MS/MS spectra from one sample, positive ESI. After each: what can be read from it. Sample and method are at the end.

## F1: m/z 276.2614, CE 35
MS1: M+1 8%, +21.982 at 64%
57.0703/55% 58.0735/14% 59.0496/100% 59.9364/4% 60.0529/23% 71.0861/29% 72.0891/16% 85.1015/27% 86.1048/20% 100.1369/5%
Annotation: Ion C16H35O3+, likely [M+H]+ of C16H34O3; structure open. The selected precursor is its M+1 isotope peak. Confidence 0.92. tR 577 s.

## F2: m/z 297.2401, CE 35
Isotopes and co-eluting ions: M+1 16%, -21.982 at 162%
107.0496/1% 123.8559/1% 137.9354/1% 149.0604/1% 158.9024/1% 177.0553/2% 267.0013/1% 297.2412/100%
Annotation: The ion is C16H34NaO3+. This ion alone may not settle the call. tR 577 s.

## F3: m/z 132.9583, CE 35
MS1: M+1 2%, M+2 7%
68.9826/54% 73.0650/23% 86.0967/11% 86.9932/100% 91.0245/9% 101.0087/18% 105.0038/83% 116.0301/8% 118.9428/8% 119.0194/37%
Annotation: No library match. No confident formula. tR 578 s.

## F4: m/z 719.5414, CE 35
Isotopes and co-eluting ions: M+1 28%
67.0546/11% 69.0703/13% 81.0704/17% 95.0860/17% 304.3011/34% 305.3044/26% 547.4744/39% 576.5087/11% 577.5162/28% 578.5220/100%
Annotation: Probably PE 34:1, C39H76NO8P, as [M+H]+. The selected precursor is its M+1 isotope peak. Confidence 0.76. tR 579 s.

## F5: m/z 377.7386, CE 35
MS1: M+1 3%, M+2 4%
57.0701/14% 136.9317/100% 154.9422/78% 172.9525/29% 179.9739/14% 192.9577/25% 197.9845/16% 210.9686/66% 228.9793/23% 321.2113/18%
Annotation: Likely inorganic or metal-containing ion. Confidence 0.80. tR 580 s.

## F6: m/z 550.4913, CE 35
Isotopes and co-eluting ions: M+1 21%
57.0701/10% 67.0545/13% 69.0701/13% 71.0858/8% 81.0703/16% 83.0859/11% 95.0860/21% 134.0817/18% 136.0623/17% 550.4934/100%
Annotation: Ion formula probably C35H65O4+. tR 580 s.

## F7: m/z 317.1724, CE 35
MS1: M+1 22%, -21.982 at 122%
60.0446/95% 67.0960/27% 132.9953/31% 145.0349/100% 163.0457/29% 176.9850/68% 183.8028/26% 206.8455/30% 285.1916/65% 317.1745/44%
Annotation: The ion is C17H26NaO4+. This ion alone may not settle the call. Some main peaks are unassigned, so the spectrum may be mixed. tR 580 s.

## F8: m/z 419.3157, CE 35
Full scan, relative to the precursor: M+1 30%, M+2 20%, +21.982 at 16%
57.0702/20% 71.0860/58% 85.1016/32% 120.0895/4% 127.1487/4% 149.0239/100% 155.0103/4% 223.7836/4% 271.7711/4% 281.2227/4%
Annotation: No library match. Tentative formulas, best first: C26H43O4+ (71% of fragment height). Top candidate: [M+H]+ of C26H42O4. If C26H43O4+: peaks explained: 149.0239 C8H5O3+, 127.1487 C9H19+, 85.1016 C6H13+, 71.0860 C5H11+, 57.0702 C4H9+. tR 580 s.

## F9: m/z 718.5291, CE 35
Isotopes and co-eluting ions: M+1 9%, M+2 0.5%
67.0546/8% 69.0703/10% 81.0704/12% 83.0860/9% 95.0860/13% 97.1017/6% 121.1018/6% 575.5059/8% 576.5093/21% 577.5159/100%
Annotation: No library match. No confident formula. Low-mass fragments fit 121.1018 C9H13+, 97.1017 C7H13+, 95.0860 C7H11+, 83.0860 C6H11+, 81.0704 C6H9+, 69.0703 C5H9+, 67.0546 C5H7+. tR 582 s.

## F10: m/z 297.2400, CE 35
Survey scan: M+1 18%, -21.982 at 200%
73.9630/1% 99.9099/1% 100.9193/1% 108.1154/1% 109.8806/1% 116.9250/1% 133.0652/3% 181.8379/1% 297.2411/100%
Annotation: The ion is C16H34NaO3+. This ion alone may not settle the call. tR 583 s.

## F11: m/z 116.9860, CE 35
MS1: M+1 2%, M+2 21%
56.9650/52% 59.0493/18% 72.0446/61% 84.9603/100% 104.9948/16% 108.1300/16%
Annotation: Likely inorganic or metal-containing ion. This scan alone may not settle the call. Confidence 0.78. tR 584 s.

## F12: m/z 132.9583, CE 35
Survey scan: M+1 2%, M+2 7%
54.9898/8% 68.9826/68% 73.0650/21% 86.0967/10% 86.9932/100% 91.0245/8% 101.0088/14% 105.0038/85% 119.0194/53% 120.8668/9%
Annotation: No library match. No confident formula. tR 584 s.

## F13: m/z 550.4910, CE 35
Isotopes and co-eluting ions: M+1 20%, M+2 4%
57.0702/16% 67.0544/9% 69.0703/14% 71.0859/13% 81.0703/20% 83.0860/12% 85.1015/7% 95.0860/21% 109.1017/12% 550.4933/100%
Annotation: Ion formula probably C35H65O4+. tR 585 s.

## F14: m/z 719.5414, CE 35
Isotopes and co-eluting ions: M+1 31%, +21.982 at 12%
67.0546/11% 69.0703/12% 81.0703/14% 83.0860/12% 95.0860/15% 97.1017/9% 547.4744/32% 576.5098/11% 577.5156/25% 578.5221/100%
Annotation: The ion is C39H77NO8P+. The selected precursor is its M+1 isotope peak. Confidence 0.94. tR 586 s.

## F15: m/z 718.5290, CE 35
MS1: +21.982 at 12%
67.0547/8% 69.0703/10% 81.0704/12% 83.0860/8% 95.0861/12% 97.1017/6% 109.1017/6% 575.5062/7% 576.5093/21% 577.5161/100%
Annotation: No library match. No confident formula. Low-mass fragments fit 109.1017 C8H13+, 97.1017 C7H13+, 95.0861 C7H11+, 83.0860 C6H11+, 81.0704 C6H9+, 69.0703 C5H9+, 67.0547 C5H7+. tR 586 s.

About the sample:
Organism or sample type: Vibrio cholerae
Acquired on: Thermo Fusion Orbitrap
Study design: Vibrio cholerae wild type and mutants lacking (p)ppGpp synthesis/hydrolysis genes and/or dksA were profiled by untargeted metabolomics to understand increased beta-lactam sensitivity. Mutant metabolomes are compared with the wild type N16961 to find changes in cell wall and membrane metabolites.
Method: rp pos
Strain: N16961 background
Material: bacterial cells
Sample: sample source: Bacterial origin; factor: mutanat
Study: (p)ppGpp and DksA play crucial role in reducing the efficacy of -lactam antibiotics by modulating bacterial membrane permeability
